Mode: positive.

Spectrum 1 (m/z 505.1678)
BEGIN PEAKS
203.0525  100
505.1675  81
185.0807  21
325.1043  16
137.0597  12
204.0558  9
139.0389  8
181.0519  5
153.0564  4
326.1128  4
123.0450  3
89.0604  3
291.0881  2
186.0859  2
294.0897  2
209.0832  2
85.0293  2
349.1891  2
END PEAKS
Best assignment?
Tentatively Hovetrichoside A, COc1cc(C(CO)C(OC2OC(CO)C(O)C(O)C2O)c2ccc(O)c(OC)c2)ccc1O or a related isomer (C23H30O11, [M+Na]+). Eluted at 1.7 min.
Ranked candidates for C23H30O11 [M+Na]+: 61% Hovetrichoside A, COc1cc(C(CO)C(OC2OC(CO)C(O)C(O)C2O)c2ccc(O)c(OC)c2)ccc1O | 39% something else
Assigned peaks: 505.1675 precursor | 325.1043 C17H18NaO5+ (C6H12O6 lost) | 203.0525 C6H12NaO6+ | 185.0807 C9H13O4+ | 139.0389 C7H7O3+ | 137.0597 C8H9O2+

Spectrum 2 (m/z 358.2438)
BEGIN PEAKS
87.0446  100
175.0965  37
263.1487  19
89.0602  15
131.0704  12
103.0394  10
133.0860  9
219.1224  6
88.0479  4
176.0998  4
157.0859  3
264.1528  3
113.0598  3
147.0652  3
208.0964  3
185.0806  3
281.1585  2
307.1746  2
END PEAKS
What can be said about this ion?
By mass alone: 131.0704 C6H11O3+, 103.0394 C4H7O3+, 89.0602 C4H9O2+, 87.0446 C4H7O2+. Eluted at 1.7 min.

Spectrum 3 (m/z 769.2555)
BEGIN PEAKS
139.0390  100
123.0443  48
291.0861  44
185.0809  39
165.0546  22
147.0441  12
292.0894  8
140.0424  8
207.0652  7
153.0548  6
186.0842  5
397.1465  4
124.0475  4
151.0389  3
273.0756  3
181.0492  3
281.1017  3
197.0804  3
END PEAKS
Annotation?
Best ion formula, uncertain: C35H45O19+. Eluted at 1.8 min.
Assigned peaks: 291.0861 C15H15O6+ | 207.0652 C11H11O4+ | 185.0809 C9H13O4+ | 165.0546 C9H9O3+ | 153.0548 C8H9O3+ | 147.0441 C9H7O2+ | 139.0390 C7H7O3+ | 123.0443 C7H7O2+

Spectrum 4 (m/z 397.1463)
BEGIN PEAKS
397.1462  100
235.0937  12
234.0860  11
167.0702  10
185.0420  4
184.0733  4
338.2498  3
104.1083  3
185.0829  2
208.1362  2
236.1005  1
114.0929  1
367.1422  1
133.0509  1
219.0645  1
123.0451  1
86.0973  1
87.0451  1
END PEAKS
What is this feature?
C17H26NaO9+; most likely C17H26O9 as [M+Na]+. No structure assigned. Eluted at 1.8 min.
Ranked candidates for C17H26O9 [M+Na]+: 25% Dihydrosyringin, COc1cc(CCCO)cc(OC)c1OC1OC(CO)C(O)C(O)C1O | 75% something else
Assigned peaks: 397.1462 precursor | 235.0937 C11H16NaO4+ (C6H10O5 lost) | 234.0860 C11H15NaO4+• | 185.0420 C6H10NaO5+ | 184.0733 C9H12O4+• | 167.0702 C9H11O3+ | 123.0451 C7H7O2+ | 87.0451 C4H7O2+

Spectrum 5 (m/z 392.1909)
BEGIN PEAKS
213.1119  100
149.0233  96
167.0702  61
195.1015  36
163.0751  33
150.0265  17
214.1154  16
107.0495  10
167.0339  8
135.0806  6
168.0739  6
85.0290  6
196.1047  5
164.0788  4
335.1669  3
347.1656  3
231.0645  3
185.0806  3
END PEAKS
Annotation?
Tentatively Dihydrosyringin, COc1cc(CCCO)cc(OC)c1OC1OC(CO)C(O)C(O)C1O or a related isomer (C17H26O9, [M+NH4]+). Eluted at 1.8 min.
Ranked candidates for C17H26O9 [M+NH4]+: 62% Dihydrosyringin, COc1cc(CCCO)cc(OC)c1OC1OC(CO)C(O)C(O)C1O | 38% something else
Assigned peaks: 213.1119 C11H17O4+ (C6H13NO5 lost) | 195.1015 C11H15O3+ (C6H15NO6 lost) | 167.0702 C9H11O3+ | 167.0339 C8H7O4+ | 163.0751 C10H11O2+ | 149.0233 C8H5O3+ | 135.0806 C9H11O+ | 107.0495 C7H7O+ | 85.0290 C4H5O2+

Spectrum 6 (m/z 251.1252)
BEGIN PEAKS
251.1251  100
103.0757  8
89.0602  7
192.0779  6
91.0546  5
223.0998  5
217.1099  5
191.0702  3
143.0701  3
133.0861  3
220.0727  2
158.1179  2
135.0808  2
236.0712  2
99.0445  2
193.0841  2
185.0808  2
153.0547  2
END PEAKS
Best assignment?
Best ion formula, uncertain: C12H20NaO4+. Eluted at 1.8 min.

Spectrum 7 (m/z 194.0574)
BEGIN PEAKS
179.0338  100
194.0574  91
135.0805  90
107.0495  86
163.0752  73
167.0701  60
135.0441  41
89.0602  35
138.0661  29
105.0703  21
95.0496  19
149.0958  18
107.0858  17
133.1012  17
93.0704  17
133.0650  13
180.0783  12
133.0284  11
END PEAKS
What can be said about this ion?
By mass alone: 138.0661 C6H8N3O+, 95.0496 C6H7O+, 89.0602 C4H9O2+. Possible markers: 89.0602 (polyethylene glycol unit). Eluted at 1.8 min.

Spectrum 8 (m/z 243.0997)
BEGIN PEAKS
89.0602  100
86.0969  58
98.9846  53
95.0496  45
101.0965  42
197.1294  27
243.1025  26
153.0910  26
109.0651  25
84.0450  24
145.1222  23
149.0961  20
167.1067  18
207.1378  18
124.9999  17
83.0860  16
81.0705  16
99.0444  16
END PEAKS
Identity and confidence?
Neutral losses: H3PO4 to 145.1222. By mass alone: 149.0961 C10H13O+, 109.0651 C7H9O+, 101.0965 C6H13O+, 99.0444 C5H7O2+, 95.0496 C6H7O+, 89.0602 C4H9O2+, 86.0969 C5H12N+, 84.0450 C4H6NO+, 83.0860 C6H11+, 81.0705 C6H9+. Possible markers: 89.0602 (polyethylene glycol unit), 86.0969 (leucine or isoleucine immonium), 84.0450 (glutamate or glutamine fragment). Eluted at 1.8 min.

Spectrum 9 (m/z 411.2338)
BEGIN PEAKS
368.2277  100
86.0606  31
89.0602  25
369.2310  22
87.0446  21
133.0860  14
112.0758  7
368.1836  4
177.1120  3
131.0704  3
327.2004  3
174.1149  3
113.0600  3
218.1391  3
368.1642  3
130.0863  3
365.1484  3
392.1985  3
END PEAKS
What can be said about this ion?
Neutral losses: HNCO to 368.2277. By mass alone: 112.0758 C6H10NO+, 89.0602 C4H9O2+, 87.0446 C4H7O2+, 86.0606 C4H8NO+. Possible markers: 89.0602 (polyethylene glycol unit). Candidate ion formulas, none certain: C17H35N2O9+ 0.33. Eluted at 1.9 min.

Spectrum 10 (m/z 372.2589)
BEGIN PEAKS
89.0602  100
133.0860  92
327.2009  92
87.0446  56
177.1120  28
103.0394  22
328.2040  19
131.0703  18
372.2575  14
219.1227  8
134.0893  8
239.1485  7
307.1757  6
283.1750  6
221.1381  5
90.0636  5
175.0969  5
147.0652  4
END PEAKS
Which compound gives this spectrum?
C16H38NO8+; most likely C16H34O8 as [M+NH4]+. No structure assigned. Eluted at 1.9 min.
Ranked candidates for C16H34O8 [M+NH4]+: 30% CCOCCOCCOCCOCCOCCOCCOCCO | 5% CCC(O)COCCOCCOCCOCCOCCOCCO | 65% something else
Assigned peaks: 372.2575 precursor | 327.2009 C14H31O8+ (C2H7N lost) | 283.1750 C12H27O7+ (C4H11NO lost) | 239.1485 C10H23O6+ (C6H15NO2 lost) | 177.1120 C8H17O4+ (C8H21NO4 lost) | 175.0969 C8H15O4+ (C8H23NO4 lost) | 131.0703 C6H11O3+ | 103.0394 C4H7O3+ | 89.0602 C4H9O2+ | 87.0446 C4H7O2+

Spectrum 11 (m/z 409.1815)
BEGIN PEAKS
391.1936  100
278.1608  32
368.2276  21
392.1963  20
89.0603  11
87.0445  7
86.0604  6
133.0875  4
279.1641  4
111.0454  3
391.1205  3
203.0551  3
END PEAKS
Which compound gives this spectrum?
Composition C19H30NaO8+; not identified further. This ion alone may not settle the call. Eluted at 1.9 min.

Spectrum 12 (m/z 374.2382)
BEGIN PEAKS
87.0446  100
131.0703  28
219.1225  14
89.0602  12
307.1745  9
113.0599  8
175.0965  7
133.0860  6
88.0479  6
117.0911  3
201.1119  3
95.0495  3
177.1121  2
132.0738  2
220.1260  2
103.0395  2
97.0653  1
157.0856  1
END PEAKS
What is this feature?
Best ion formula, uncertain: C15H36NO9+. Eluted at 2.0 min.
Ranked candidates for C15H32O9 [M+NH4]+: 41% COC(O)COCCOCCOCCOCCOCCOCCO | 59% something else
Assigned peaks: 307.1745 C14H27O7+ (CH9NO2 lost) | 175.0965 C8H15O4+ (C7H21NO5 lost) | 131.0703 C6H11O3+ | 113.0599 C6H9O2+ | 89.0602 C4H9O2+ | 87.0446 C4H7O2+

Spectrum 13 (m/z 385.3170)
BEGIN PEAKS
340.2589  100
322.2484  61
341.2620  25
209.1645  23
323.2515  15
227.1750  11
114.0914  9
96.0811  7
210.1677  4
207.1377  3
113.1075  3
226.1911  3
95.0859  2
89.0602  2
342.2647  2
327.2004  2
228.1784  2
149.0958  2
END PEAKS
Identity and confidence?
Neutral losses: C2H7N to 340.2589. By mass alone: 114.0914 C6H12NO+, 96.0811 C6H10N+. Candidate ion formulas, none certain: C20H41N4O3+ 0.18. Eluted at 2.0 min.

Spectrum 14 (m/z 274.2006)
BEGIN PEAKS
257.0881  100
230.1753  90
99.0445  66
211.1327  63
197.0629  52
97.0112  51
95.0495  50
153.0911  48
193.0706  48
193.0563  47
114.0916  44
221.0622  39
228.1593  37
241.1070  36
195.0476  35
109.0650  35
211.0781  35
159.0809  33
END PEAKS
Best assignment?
Best ion formula, uncertain: C14H28NO4+. Some main peaks are unassigned, so the spectrum may be mixed. Eluted at 2.0 min.

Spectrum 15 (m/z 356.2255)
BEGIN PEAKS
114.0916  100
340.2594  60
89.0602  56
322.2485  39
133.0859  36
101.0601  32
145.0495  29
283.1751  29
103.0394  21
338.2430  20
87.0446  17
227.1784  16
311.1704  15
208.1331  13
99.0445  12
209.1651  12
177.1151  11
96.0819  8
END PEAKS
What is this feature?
Best ion formula, uncertain: C15H34NO8+. This scan alone may not settle the call. Eluted at 2.0 min.
Assigned peaks: 311.1704 C13H27O8+ (C2H7N lost) | 283.1751 C12H27O7+ (C3H7NO lost) | 208.1331 C12H18NO2+ (C3H16O6 lost) | 177.1151 C11H15NO+• | 145.0495 C6H9O4+ | 103.0394 C4H7O3+ | 101.0601 C5H9O2+ | 99.0445 C5H7O2+ | 89.0602 C4H9O2+ | 87.0446 C4H7O2+

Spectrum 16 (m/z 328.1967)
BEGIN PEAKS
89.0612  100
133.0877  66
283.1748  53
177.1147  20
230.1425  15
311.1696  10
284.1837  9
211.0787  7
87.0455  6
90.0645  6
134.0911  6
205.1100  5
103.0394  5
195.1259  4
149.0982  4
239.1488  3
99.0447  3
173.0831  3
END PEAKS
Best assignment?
Best ion formula, uncertain: C13H30NO8+. This ion alone may not settle the call. Eluted at 2.0 min.

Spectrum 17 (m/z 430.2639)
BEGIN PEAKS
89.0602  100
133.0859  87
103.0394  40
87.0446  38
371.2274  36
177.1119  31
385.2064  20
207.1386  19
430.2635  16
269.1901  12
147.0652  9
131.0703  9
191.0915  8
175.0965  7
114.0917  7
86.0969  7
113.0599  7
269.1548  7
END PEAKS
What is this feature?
C18H40NO10+; most likely C18H36O10 as [M+NH4]+. No structure assigned. Eluted at 2.0 min.
Assigned peaks: 430.2635 precursor | 385.2064 C16H33O10+ (C2H7N lost) | 371.2274 C16H35O9+ (C2H5NO lost) | 207.1386 C13H19O2+ | 191.0915 C8H15O5+ | 177.1119 C8H17O4+ | 175.0965 C8H15O4+ | 147.0652 C6H11O4+ | 131.0703 C6H11O3+ | 113.0599 C6H9O2+ | 103.0394 C4H7O3+ | 89.0602 C4H9O2+ | 87.0446 C4H7O2+

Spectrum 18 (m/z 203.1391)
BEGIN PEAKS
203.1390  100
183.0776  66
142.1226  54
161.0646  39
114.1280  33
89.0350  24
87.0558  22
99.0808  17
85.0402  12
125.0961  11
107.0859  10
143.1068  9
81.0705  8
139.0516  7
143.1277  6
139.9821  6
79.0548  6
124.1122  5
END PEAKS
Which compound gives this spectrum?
Composition C9H19N2O3+; not identified further. Eluted at 2.0 min.
Assigned peaks: 203.1390 precursor | 143.1068 C8H15O2+ (CH4N2O lost) | 142.1226 C8H16NO+ (CH3NO2 lost) | 125.0961 C8H13O+ (CH6N2O2 lost) | 124.1122 C8H14N+ (CH5NO3 lost) | 114.1280 C7H16N+ (C2H3NO3 lost) | 107.0859 C8H11+ (CH8N2O3 lost) | 99.0808 C6H11O+ (C3H8N2O2 lost) | 89.0350 C2H5N2O2+ (C7H14O lost) | 87.0558 C3H7N2O+ (C6H12O2 lost) | 85.0402 C3H5N2O+ (C6H14O2 lost) | 81.0705 C6H9+ (C3H10N2O3 lost) | 79.0548 C6H7+ (C3H12N2O3 lost)

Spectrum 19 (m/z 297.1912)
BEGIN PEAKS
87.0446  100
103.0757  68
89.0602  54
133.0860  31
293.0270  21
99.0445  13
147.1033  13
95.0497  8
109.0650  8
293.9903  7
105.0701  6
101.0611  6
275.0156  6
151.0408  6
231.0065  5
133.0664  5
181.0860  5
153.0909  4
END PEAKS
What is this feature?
Tentatively hexaethylene glycol monomethyl ether, COCCOCCOCCOCCOCCOCCO (C13H28O7, [M+H]+). Eluted at 2.0 min.
Ranked candidates for C13H28O7 [M+H]+: 59% hexaethylene glycol monomethyl ether, COCCOCCOCCOCCOCCOCCO | 41% something else
Assigned peaks: 181.0860 C10H13O3+ (C3H16O4 lost) | 153.0909 C9H13O2+ (C4H16O5 lost) | 109.0650 C7H9O+ (C6H20O6 lost) | 105.0701 C8H9+ (C5H20O7 lost) | 103.0757 C5H11O2+ (C8H18O5 lost) | 99.0445 C5H7O2+ (C8H22O5 lost) | 95.0497 C6H7O+ | 89.0602 C4H9O2+ | 87.0446 C4H7O2+

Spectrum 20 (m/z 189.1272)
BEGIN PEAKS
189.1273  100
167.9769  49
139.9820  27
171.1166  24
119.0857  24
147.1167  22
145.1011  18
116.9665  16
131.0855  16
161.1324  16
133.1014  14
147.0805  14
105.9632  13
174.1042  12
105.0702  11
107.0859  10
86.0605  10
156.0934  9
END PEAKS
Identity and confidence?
Composition C13H17O+; not identified further. Eluted at 2.0 min.
Assigned peaks: 189.1273 precursor | 174.1042 C12H14O+• | 171.1166 C13H15+ (H2O lost) | 161.1324 C12H17+ (CO lost) | 156.0934 C12H12+• | 147.1167 C11H15+ (C2H2O lost) | 147.0805 C10H11O+ (C3H6 lost) | 145.1011 C11H13+ (C2H4O lost) | 131.0855 C10H11+ (C3H6O lost) | 119.0857 C9H11+ (C4H6O lost) | 107.0859 C8H11+ (C5H6O lost) | 105.0702 C8H9+ (C5H8O lost)

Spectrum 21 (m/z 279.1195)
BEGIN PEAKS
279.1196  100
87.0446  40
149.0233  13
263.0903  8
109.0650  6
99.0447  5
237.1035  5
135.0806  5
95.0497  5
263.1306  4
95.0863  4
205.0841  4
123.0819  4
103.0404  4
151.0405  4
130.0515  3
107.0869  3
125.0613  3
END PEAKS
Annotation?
Best ion formula, uncertain: C13H20NaO5+. This ion alone may not settle the call. Eluted at 2.0 min.
Assigned peaks: 279.1196 precursor | 263.0903 C12H16NaO5+ (CH4 lost) | 205.0841 C10H14NaO3+ (C3H6O2 lost) | 149.0233 C8H5O3+ (C5H15NaO2 lost) | 135.0806 C9H11O+ (C4H9NaO4 lost) | 109.0650 C7H9O+ (C6H11NaO4 lost) | 99.0447 C5H7O2+ (C8H13NaO3 lost) | 95.0863 C7H11+ (C6H9NaO5 lost) | 95.0497 C6H7O+ (C7H13NaO4 lost) | 87.0446 C4H7O2+ (C9H13NaO3 lost)

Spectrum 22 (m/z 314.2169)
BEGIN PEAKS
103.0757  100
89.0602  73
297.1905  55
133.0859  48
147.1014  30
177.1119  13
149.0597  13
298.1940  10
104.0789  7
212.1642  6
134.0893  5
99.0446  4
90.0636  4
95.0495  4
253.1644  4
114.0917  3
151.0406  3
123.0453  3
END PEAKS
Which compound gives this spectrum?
Likely hexaethylene glycol monomethyl ether, COCCOCCOCCOCCOCCOCCO (C13H28O7, [M+NH4]+). Eluted at 2.0 min.
Ranked candidates for C13H28O7 [M+NH4]+: 71% hexaethylene glycol monomethyl ether, COCCOCCOCCOCCOCCOCCO | 29% something else
Assigned peaks: 297.1905 C13H29O7+ (NH3 lost) | 212.1642 C12H22NO2+ (CH10O5 lost) | 149.0597 C9H9O2+ (C4H23NO5 lost) | 147.1014 C7H15O3+ (*CCOCCOCCOC) | 103.0757 C5H11O2+ (*CCOCCOC) | 99.0446 C5H7O2+ | 89.0602 C4H9O2+

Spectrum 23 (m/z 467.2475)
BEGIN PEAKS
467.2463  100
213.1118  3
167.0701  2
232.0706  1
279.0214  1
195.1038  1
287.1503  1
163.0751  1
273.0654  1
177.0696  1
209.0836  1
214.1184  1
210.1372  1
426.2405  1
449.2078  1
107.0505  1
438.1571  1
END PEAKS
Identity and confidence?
C19H40NaO11+; most likely C19H40O11 as [M+Na]+. No structure assigned. This ion alone may not settle the call. Eluted at 2.0 min.
Assigned peaks: 467.2463 precursor | 213.1118 C11H17O4+ | 177.0696 C14H9+ | 167.0701 C9H11O3+ | 163.0751 C10H11O2+

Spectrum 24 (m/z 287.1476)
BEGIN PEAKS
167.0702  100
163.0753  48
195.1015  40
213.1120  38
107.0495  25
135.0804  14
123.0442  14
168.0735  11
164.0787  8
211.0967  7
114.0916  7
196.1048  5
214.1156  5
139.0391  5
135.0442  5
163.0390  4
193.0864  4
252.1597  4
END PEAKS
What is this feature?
C14H23O6+; most likely C14H22O6 as [M+H]+. No structure assigned. Eluted at 2.0 min.
Ranked candidates for C14H22O6 [M+H]+: 14% COc1cc(CCCO)cc(OC)c1OC(CO)CO | 86% something else
Assigned peaks: 213.1120 C11H17O4+ (C3H6O2 lost) | 211.0967 C11H15O4+ (C3H8O2 lost) | 195.1015 C11H15O3+ (C3H8O3 lost) | 193.0864 C11H13O3+ (C3H10O3 lost) | 167.0702 C9H11O3+ (C5H12O3 lost) | 139.0391 C7H7O3+ (C7H16O3 lost) | 135.0804 C9H11O+ (C5H12O5 lost) | 135.0442 C8H7O2+ (C6H16O4 lost) | 123.0442 C7H7O2+ (C7H16O4 lost) | 107.0495 C7H7O+ (C7H16O5 lost)

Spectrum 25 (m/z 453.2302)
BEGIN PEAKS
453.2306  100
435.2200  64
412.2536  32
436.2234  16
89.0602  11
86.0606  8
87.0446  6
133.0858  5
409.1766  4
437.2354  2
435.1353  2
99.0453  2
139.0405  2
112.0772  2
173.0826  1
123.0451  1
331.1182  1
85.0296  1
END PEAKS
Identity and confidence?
Neutral losses: H2O to 435.2200. By mass alone: 89.0602 C4H9O2+, 87.0446 C4H7O2+, 86.0606 C4H8NO+. Possible markers: 89.0602 (polyethylene glycol unit). Eluted at 2.1 min.

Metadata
Organism: Homo sapiens
MS platform: Q Exactive
Preparation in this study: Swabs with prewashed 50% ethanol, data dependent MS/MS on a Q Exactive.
Material: skin or object surface swab
Extract: 50% ethanol swab
Study: MS Group 4 Person 4.1 through 4.4
